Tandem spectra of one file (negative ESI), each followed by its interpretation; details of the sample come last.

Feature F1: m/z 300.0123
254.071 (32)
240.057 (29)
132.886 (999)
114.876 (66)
Reads as inorganic or metal-containing ion. (p = 0.65). It comes off at 17.0 min. CE 35.

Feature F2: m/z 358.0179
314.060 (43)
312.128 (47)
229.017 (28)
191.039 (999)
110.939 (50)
Ranked ion formulas (unconfirmed): C14H14Cl2N3O2S-, score 0.11. It comes off at 17.2 min. CE 35.

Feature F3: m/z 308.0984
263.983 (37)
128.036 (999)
Best ion formula, uncertain: C11H18NO9-. (p = 0.69). It comes off at 17.3 min. CE 35.
Peaks: 128.036 C5H6NO3-
Chance of each structure for C11H19NO9 [M-H]-: 0.31 NC(CCC(=O)OC1OC(CO)C(O)C(O)C1O)C(=O)O | 0.03 O=C(O)CCC(NC1OC(CO)C(O)C(O)C1O)C(=O)O | 0.66 something else

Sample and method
Listed for the study as a whole: Petroselinum crispum, blank sample
Acquired on: LTQ-FT (Thermo Fisher Scientific)
Run details: treatment: cultivation shelf grown; cultivar: Paramount; tissue: root; organism: Petroselinum crispum
Data set: LC-MS analysis of parsley
